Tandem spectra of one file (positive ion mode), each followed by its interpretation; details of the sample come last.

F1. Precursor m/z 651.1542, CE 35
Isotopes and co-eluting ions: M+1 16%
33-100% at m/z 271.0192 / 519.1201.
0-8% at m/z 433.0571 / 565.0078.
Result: Ion formula C29H31O17+; adduct and structure open. This scan alone may not settle the call. Some main peaks are unassigned, so the spectrum may be mixed. RT = 6311 s

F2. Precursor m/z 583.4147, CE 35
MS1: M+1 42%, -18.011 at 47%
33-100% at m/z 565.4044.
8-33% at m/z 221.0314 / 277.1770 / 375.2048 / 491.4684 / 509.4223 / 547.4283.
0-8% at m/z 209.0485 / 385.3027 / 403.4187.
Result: Best ion formula, uncertain: C40H55O3+. RT = 6216 s.
Peaks:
  565.4044 = C40H53O2+ (H2O lost)
Chance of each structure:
  Cyclodiadinoxanthin, CC(C#CC1=C(C)CC(O)CC1(C)C)=CC=CC(C)=CC=CC=C(C)C=CC=C(C)C=CC12OC(CC1(C)C)CC2(C)O as [M+H]+: 0.15
  Capsanthin-3,6-epoxide, CC(C=CC=C(C)C=CC(=O)C1(C)CC(O)CC1(C)C)=CC=CC=C(C)C=CC=C(C)C=CC12OC(CC1(C)C)CC2(C)O as [M+H-H2O]+: 0.05
  none of these: 0.80

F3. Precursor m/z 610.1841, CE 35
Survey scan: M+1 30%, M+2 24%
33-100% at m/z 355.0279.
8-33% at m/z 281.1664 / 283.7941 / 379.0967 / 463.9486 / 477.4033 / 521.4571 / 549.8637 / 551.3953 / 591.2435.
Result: Reads as siloxane background ion. This scan alone may not settle the call. RT = 6222 s

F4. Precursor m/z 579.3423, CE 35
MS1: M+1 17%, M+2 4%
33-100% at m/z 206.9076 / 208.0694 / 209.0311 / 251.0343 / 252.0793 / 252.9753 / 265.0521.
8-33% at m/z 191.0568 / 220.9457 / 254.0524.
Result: Formula candidates: C26H51N4O8S+, score 0.55. Under C26H51N4O8S+: peaks explained: 252.9753 C5H5N2O8S+, 252.0793 C11H14N3O2S+, 209.0311 C7H5N4O4+, 191.0568 C8H7N4O2+. RT = 6157 s

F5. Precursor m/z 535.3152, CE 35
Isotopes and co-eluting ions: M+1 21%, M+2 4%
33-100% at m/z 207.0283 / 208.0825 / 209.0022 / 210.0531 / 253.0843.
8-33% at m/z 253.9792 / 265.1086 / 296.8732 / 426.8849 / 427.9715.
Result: Formula candidates: C24H47N4O7S+, score 0.31. RT = 6180 s

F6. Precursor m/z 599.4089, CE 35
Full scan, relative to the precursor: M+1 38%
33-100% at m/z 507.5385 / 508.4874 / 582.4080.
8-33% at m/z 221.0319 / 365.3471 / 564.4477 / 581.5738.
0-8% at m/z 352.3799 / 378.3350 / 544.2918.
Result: Best ion formula, uncertain: C40H55O4+. Some main peaks are unassigned, so the spectrum may be mixed. RT = 6227 s

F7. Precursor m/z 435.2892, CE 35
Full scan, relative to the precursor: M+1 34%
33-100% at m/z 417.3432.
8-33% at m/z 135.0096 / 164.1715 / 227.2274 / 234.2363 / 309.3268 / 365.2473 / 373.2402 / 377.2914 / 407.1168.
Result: Best ion formula, uncertain: C29H39O3+. This scan alone may not settle the call. Some main peaks are unassigned, so the spectrum may be mixed. RT = 6220 s

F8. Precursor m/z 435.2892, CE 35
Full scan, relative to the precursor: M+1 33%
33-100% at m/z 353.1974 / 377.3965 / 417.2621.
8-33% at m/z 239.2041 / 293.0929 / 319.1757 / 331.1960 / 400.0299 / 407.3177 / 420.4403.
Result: Best ion formula, uncertain: C29H39O3+. This scan alone may not settle the call. Some main peaks are unassigned, so the spectrum may be mixed. RT = 6225 s

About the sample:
Listed for the study as a whole: Petroselinum crispum, blank sample
MS platform: LTQ-FT (Thermo Fisher Scientific)
Sample: organism: Petroselinum crispum; treatment: greenhouse grown; tissue: shoot; cultivar: Paramount
Data set: LC-MS analysis of parsley
Repository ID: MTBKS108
